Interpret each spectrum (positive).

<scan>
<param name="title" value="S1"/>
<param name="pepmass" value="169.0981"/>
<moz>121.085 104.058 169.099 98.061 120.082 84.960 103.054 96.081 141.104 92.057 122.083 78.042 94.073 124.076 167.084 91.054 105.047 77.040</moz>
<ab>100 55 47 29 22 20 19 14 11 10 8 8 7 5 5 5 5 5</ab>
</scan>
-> Best ion formula, uncertain: C8H13N2O2+. Retention 70 s.

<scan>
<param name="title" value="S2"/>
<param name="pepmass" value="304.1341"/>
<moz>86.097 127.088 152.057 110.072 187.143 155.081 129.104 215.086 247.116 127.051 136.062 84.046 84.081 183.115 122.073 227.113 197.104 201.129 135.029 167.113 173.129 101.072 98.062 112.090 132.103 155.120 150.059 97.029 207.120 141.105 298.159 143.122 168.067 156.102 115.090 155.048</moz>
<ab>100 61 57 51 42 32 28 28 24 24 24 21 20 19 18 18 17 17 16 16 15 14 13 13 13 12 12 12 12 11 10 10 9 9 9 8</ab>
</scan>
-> Ion C12H22N3O4S+, likely [M+H]+ of C12H21N3O4S; structure open. Retention 71 s.
Candidates for C12H21N3O4S [M+H]+, with the chance of each: 0.19 Gly-Pro-Met, CSCCC(NC(=O)C1CCCN1C(=O)CN)C(=O)O | 0.81 something else
Peak formulas, by exact mass: m/z 215.086 C9H15N2O2S+ (C3H7NO2 lost) | m/z 197.104 C10H15NO3+• | m/z 187.143 C9H19N2O2+ | m/z 173.129 C8H17N2O2+ | m/z 156.102 C8H14NO2+ | m/z 155.081 C7H11N2O2+ | m/z 152.057 C7H8N2O2+• | m/z 136.062 C7H8N2O+• | m/z 132.103 C6H14NO2+ | m/z 127.088 C6H11N2O+ | m/z 127.051 C5H7N2O2+ | m/z 122.073 C8H10O+• | m/z 110.072 C5H8N3+ | m/z 97.029 C5H5O2+ | m/z 86.097 C5H12N+ | m/z 84.081 C5H10N+

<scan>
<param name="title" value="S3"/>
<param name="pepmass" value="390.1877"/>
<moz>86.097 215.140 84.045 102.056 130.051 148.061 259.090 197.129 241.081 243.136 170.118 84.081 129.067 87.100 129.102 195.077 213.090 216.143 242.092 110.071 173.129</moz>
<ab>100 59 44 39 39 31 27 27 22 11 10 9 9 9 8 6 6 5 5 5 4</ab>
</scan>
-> [M+H]+ of C16H27N3O8; a weak lead is Leu-Glu-Glu, CC(C)CC(N)C(=O)NC(CCC(=O)O)C(=O)NC(CCC(=O)O)C(=O)O or something close to it. Class: Polypeptides. Retention 72 s.
Candidates for C16H27N3O8 [M+H]+, with the chance of each: 0.40 Leu-Glu-Glu, CC(C)CC(N)C(=O)NC(CCC(=O)O)C(=O)NC(CCC(=O)O)C(=O)O | 0.06 Ile-Glu-Glu, CCC(C)C(N)C(=O)NC(CCC(=O)O)C(=O)NC(CCC(=O)O)C(=O)O | 0.54 something else
Peak formulas, by exact mass: m/z 243.136 C14H17N3O+• | m/z 242.092 C13H12N3O2+ | m/z 241.081 C10H13N2O5+ | m/z 215.140 C10H19N2O3+ | m/z 197.129 C10H17N2O2+ | m/z 195.077 C9H11N2O3+ | m/z 173.129 C8H17N2O2+ | m/z 170.118 C9H16NO2+ | m/z 130.051 C5H8NO3+ | m/z 129.102 C6H13N2O+ | m/z 129.067 C5H9N2O2+ | m/z 110.071 C5H8N3+ | m/z 102.056 C4H8NO2+ | m/z 86.097 C5H12N+ | m/z 84.081 C5H10N+ | m/z 84.045 C4H6NO+

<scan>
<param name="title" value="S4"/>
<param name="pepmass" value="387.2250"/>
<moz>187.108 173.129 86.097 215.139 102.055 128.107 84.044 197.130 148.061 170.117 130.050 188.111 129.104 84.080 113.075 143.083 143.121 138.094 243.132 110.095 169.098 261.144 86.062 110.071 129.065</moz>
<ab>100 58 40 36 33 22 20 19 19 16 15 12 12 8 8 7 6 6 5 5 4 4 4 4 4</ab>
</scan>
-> Best ion formula, uncertain: C17H31N4O6+. Retention 76 s.
Peak formulas, by exact mass: m/z 261.144 C11H21N2O5+ | m/z 243.132 C11H19N2O4+ | m/z 215.139 C10H19N2O3+ | m/z 187.108 C8H15N2O3+ | m/z 173.129 C8H17N2O2+ | m/z 170.117 C9H16NO2+ | m/z 169.098 C8H13N2O2+ | m/z 148.061 C5H10NO4+ | m/z 130.050 C5H8NO3+ | m/z 129.065 C5H9N2O2+ | m/z 128.107 C7H14NO+ | m/z 110.071 C5H8N3+ | m/z 102.055 C4H8NO2+ | m/z 84.080 C5H10N+ | m/z 84.044 C4H6NO+

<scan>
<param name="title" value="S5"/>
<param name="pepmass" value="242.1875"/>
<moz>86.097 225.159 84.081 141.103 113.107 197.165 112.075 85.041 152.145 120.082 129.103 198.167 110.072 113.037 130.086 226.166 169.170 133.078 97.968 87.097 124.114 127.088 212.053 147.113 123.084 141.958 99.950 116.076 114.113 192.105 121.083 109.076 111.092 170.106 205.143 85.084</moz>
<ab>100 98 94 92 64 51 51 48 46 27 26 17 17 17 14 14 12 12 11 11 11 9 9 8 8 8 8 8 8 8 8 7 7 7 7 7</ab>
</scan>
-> Ion C12H24N3O2+, likely [M+H]+ of C12H23N3O2; structure open. Retention 76 s.
Candidates for C12H23N3O2 [M+H]+, with the chance of each: 0.34 3-(4-aminobutyl)-6-(2-methylpropyl)piperazine-2,5-dione, CC(C)CC1NC(=O)C(CCCCN)NC1=O | 0.12 3-(4-aminobutyl)-6-[(2S)-butan-2-yl]piperazine-2,5-dione, CCC(C)C1NC(=O)C(CCCCN)NC1=O (in silico) | 0.54 something else
Peak formulas, by exact mass: m/z 225.159 C12H21N2O2+ (NH3 lost) | m/z 197.165 C11H21N2O+ (CH3NO lost) | m/z 169.170 C10H21N2+ (C2H3NO2 lost) | m/z 147.113 C6H15N2O2+ (C6H9N lost) | m/z 130.086 C6H12NO2+ | m/z 113.107 C6H13N2+ | m/z 112.075 C6H10NO+ | m/z 111.092 C6H11N2+ | m/z 110.072 C5H8N3+ | m/z 109.076 C6H9N2+ | m/z 86.097 C5H12N+ | m/z 84.081 C5H10N+

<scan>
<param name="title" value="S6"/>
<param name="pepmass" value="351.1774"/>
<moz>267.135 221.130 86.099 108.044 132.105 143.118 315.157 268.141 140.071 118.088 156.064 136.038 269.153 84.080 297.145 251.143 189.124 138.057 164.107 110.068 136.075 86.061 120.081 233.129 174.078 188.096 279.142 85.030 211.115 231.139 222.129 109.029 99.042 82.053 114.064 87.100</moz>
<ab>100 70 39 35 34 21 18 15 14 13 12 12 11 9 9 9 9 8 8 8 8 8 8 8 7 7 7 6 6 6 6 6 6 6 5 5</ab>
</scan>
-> Ion C14H27N2O8+, likely [M+H]+ of C14H26N2O8; structure open. Retention 76 s.

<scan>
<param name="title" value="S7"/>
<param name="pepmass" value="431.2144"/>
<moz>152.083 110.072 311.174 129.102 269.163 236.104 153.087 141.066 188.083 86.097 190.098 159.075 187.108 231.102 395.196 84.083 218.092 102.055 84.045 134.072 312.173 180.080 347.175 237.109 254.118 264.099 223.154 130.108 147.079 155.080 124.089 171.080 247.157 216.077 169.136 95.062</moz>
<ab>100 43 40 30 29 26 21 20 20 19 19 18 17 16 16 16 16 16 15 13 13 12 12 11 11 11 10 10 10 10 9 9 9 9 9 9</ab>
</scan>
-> Best ion formula, uncertain: C18H31N4O8+. A better scan would help confirm this. Retention 77 s.
Peak formulas, by exact mass: m/z 311.174 C16H25NO5+• | m/z 269.163 C14H23NO4+• | m/z 264.099 C14H16O5+• | m/z 254.118 C16H16NO2+ | m/z 236.104 C11H14N3O3+ | m/z 231.102 C14H15O3+ | m/z 223.154 C10H23O5+ | m/z 218.092 C11H12N3O2+ | m/z 216.077 C11H10N3O2+ | m/z 190.098 C10H12N3O+ | m/z 188.083 C10H10N3O+ | m/z 187.108 C8H15N2O3+ | m/z 180.080 C13H10N+ | m/z 171.080 C12H11O+ | m/z 152.083 C9H12O2+• | m/z 141.066 C6H9N2O2+ | m/z 134.072 C7H8N3+ | m/z 129.102 C6H13N2O+ | m/z 110.072 C5H8N3+ | m/z 102.055 C4H8NO2+ | m/z 86.097 C5H12N+ | m/z 84.045 C4H6NO+

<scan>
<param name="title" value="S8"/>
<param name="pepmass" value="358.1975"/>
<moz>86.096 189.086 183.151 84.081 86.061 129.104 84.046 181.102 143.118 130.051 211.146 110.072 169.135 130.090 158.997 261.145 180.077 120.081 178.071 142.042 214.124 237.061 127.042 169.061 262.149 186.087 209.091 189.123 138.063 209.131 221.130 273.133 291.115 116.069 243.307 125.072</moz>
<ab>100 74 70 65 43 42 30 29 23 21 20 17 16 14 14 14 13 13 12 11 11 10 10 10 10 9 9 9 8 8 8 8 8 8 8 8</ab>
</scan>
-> Ion C16H28N3O6+, likely [M+H]+ of C16H27N3O6; structure open. Retention 78 s.
Candidates for C16H27N3O6 [M+H]+, with the chance of each: 0.10 Pro-Ile-Glu, CCC(C)C(NC(=O)C1CCCN1)C(=O)NC(CCC(=O)O)C(=O)O | 0.09 Leu-Pro-Glu, CC(C)CC(N)C(=O)N1CCCC1C(=O)NC(CCC(=O)O)C(=O)O | 0.81 something else
Peak formulas, by exact mass: m/z 273.133 C13H21O6+ (C3H7N3 lost) | m/z 261.145 C11H21N2O5+ (C5H7NO lost) | m/z 209.091 C10H13N2O3+ | m/z 189.123 C8H17N2O3+ | m/z 189.086 C7H13N2O4+ | m/z 186.087 C7H12N3O3+ | m/z 181.102 C14H13+ | m/z 180.077 C8H10N3O2+ | m/z 178.071 C6H12NO5+ | m/z 169.061 C7H9N2O3+ | m/z 143.118 C7H15N2O+ | m/z 142.042 C10H6O+• | m/z 127.042 C9H5N+• | m/z 120.081 C8H10N+ | m/z 110.072 C5H8N3+ | m/z 86.096 C5H12N+ | m/z 84.081 C5H10N+

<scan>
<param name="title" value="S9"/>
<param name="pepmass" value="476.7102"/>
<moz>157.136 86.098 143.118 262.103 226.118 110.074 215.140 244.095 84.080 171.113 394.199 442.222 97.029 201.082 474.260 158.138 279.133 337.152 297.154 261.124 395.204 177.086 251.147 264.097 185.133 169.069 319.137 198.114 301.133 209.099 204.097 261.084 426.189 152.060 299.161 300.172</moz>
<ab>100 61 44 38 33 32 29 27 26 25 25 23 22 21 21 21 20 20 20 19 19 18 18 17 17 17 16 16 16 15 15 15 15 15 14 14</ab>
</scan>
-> Low-mass fragments fit 143.118 C7H15N2O+, 97.029 C5H5O2+, 84.080 C5H10N+. Retention 78 s.

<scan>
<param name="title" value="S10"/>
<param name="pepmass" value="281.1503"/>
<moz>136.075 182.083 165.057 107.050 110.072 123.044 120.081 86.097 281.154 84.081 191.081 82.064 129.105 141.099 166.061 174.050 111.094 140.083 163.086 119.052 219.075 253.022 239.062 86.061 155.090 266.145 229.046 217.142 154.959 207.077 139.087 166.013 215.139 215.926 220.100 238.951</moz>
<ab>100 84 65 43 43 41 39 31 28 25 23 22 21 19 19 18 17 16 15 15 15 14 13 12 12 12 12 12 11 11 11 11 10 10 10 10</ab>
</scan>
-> Best ion formula, uncertain: C14H21N2O4+. Retention 80 s.
Candidates for C14H20N2O4 [M+H]+, with the chance of each: 0.19 2-(5-aminopentanoylamino)-3-(4-hydroxyphenyl)propanoic acid, NCCCCC(=O)NC(Cc1ccc(O)cc1)C(=O)O | 0.04 2-(4-aminopentanoylamino)-3-(4-hydroxyphenyl)propanoic acid, CC(N)CCC(=O)NC(Cc1ccc(O)cc1)C(=O)O | 0.04 CNCCCC(=O)NC(Cc1ccc(O)cc1)C(=O)O | 0.04 CCCC(N)C(=O)NC(Cc1ccc(O)cc1)C(=O)O | 0.03 2-(3-aminopentanoylamino)-3-(4-hydroxyphenyl)propanoic acid, CCC(N)CC(=O)NC(Cc1ccc(O)cc1)C(=O)O | 0.66 something else
Peak formulas, by exact mass: m/z 219.075 C11H11N2O3+ (C3H10O lost) | m/z 215.139 C10H19N2O3+ (C4H2O lost) | m/z 207.077 C10H11N2O3+ (C4H10O lost) | m/z 191.081 C10H11N2O2+ (C4H10O2 lost) | m/z 182.083 C12H10N2+• | m/z 166.013 C7H4NO4+ | m/z 165.057 C12H7N+• | m/z 163.086 C9H11N2O+ | m/z 139.087 C7H11N2O+ | m/z 136.075 C8H10NO+ | m/z 123.044 C7H7O2+ | m/z 120.081 C8H10N+ | m/z 107.050 C7H7O+ | m/z 86.097 C5H12N+ | m/z 86.061 C4H8NO+ | m/z 84.081 C5H10N+

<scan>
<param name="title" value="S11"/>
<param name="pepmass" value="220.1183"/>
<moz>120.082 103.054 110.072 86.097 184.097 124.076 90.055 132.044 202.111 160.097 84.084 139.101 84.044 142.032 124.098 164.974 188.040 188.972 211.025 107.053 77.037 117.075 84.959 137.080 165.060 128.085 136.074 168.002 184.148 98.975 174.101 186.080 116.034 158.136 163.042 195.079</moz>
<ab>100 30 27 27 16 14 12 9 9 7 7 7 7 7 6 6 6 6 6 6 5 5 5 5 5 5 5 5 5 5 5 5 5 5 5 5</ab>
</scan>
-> Best ion formula, uncertain: C9H18NO5+. Retention 80 s.
Peak formulas, by exact mass: m/z 184.097 C9H14NO3+ (2 H2O lost) | m/z 160.097 C7H14NO3+ (C2H4O2 lost) | m/z 137.080 C5H13O4+ (C4H5NO lost) | m/z 132.044 C8H6NO+ (CH12O4 lost) | m/z 124.076 C7H10NO+ (C2H8O4 lost) | m/z 120.082 C8H10N+ | m/z 116.034 C4H6NO3+ | m/z 103.054 C8H7+ | m/z 90.055 C3H8NO2+ | m/z 86.097 C5H12N+ | m/z 84.044 C4H6NO+

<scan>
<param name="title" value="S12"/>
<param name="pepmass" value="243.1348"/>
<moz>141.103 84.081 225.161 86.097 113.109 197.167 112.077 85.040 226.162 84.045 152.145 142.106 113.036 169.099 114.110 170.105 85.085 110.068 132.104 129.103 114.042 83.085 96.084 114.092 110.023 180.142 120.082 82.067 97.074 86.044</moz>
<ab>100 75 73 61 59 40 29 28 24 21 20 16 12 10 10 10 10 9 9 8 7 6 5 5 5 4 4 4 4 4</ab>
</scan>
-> Composition C11H19N2O4+; not identified further. A better scan would help confirm this. Retention 81 s.
Candidates, with the chance of each: 0.04 Pyroglutamylleucine, CC(C)CC(NC(=O)C1CCC(=O)N1)C(=O)O as [M+H]+ | 0.03 gamma-Glu-Ile, CCC(C)C(NC(=O)CCC(N)C(=O)O)C(=O)O as [M+H-H2O]+ | 0.03 Glu-Leu, CC(C)CC(NC(=O)C(N)CCC(=O)O)C(=O)O as [M+H-H2O]+ | 0.90 something else
Peak formulas, by exact mass: m/z 141.103 C7H13N2O+ | m/z 129.103 C6H13N2O+ | m/z 114.092 C6H12NO+ | m/z 112.077 C6H10NO+ | m/z 110.023 C5H4NO2+ | m/z 86.097 C5H12N+ | m/z 85.040 C3H5N2O+ | m/z 84.081 C5H10N+ | m/z 84.045 C4H6NO+ | m/z 83.085 C6H11+

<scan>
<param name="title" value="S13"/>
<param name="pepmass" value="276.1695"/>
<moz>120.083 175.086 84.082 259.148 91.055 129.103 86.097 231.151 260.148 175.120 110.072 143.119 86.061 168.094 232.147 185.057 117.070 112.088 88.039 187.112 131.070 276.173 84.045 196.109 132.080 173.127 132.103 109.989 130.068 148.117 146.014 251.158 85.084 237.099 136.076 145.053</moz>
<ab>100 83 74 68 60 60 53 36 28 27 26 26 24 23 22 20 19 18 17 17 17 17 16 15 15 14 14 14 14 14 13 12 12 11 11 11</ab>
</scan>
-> Ion C15H22N3O2+, likely [M+H]+ of C15H21N3O2; structure open. A better scan would help confirm this. Retention 83 s.
Candidates, with the chance of each: 0.12 3-(4-aminobutyl)-6-benzylpiperazine-2,5-dione, NCCCCC1NC(=O)C(Cc2ccccc2)NC1=O as [M+H]+ | 0.05 Lysylphenylalanine, NCCCCC(N)C(=O)NC(Cc1ccccc1)C(=O)O as [M+H-H2O]+ | 0.83 something else
Peak formulas, by exact mass: m/z 276.173 C15H22N3O2+ precursor | m/z 196.109 C9H14N3O2+ (C6H8 lost) | m/z 187.112 C13H15O+ (C2H7N3O lost) | m/z 175.086 C10H11N2O+ | m/z 168.094 C13H12+• | m/z 145.053 C9H7NO+• | m/z 136.076 C8H10NO+ | m/z 132.103 C6H14NO2+ | m/z 132.080 C9H10N+ | m/z 129.103 C6H13N2O+ | m/z 117.070 C9H9+ | m/z 112.088 C5H10N3+ | m/z 110.072 C5H8N3+ | m/z 91.055 C7H7+ | m/z 88.039 C3H6NO2+ | m/z 86.097 C5H12N+ | m/z 84.082 C5H10N+ | m/z 84.045 C4H6NO+

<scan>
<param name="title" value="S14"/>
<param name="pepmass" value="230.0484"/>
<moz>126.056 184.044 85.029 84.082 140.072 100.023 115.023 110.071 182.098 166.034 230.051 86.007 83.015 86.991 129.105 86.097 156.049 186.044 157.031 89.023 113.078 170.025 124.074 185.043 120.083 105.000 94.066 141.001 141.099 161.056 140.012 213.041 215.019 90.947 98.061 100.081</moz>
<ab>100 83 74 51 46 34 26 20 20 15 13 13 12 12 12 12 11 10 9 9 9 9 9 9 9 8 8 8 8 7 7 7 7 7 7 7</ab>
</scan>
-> Composition C9H12NO4S+; not identified further. A better scan would help confirm this. Retention 84 s.

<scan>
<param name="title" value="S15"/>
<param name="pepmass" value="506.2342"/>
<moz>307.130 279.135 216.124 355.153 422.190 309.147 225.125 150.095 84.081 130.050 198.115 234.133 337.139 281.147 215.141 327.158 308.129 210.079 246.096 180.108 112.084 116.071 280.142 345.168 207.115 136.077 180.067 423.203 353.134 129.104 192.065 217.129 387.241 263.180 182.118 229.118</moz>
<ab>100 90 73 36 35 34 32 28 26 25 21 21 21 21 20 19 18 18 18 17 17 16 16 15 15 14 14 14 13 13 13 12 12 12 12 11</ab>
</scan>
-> Ion C21H36N3O11+, likely [M+H]+ of C21H35N3O11; structure open. Retention 84 s.
Candidates for C21H35N3O11 [M+H]+, with the chance of each: 0.13 CC(C)C(NCC(=O)C(O)C(O)C(O)CO)C(=O)NC(CCC(=O)O)C(=O)N1CCCC1C(=O)O (in silico) | 0.87 something else
Peak formulas, by exact mass: m/z 355.153 C19H21N3O4+• | m/z 280.142 C14H20N2O4+• | m/z 279.135 C14H19N2O4+ | m/z 263.180 C20H23+ | m/z 246.096 C10H16NO6+ | m/z 234.133 C10H20NO5+ | m/z 229.118 C10H17N2O4+ | m/z 225.125 C14H15N3+• | m/z 216.124 C10H18NO4+ | m/z 215.141 C13H17N3+• | m/z 210.079 C13H10N2O+• | m/z 198.115 C13H14N2+• | m/z 192.065 C10H10NO3+ | m/z 182.118 C10H16NO2+ | m/z 136.077 C8H10NO+ | m/z 130.050 C5H8NO3+ | m/z 116.071 C5H10NO2+ | m/z 84.081 C5H10N+

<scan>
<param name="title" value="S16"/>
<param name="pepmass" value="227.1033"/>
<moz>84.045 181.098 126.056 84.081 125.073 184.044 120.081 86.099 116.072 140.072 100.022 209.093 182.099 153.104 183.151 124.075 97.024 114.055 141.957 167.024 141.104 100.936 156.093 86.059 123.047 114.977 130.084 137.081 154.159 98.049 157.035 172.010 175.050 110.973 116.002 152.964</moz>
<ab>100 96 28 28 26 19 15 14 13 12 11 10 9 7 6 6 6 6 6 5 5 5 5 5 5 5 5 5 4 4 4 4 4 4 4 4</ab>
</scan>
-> Composition C10H15N2O4+; not identified further. A better scan would help confirm this. Retention 84 s.

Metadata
Source given for the study: multiple bacteria species
Acquired on: maXis
Run details: material: bacterial culture; extract: methanol; method: polar C18 reverse phase, positive ESI, maXis Q-ToF; time: 72 h anaerobic incubation; medium: reinforced clostridial medium with bile salts; strain: Clostridium sp. HGF2
Title: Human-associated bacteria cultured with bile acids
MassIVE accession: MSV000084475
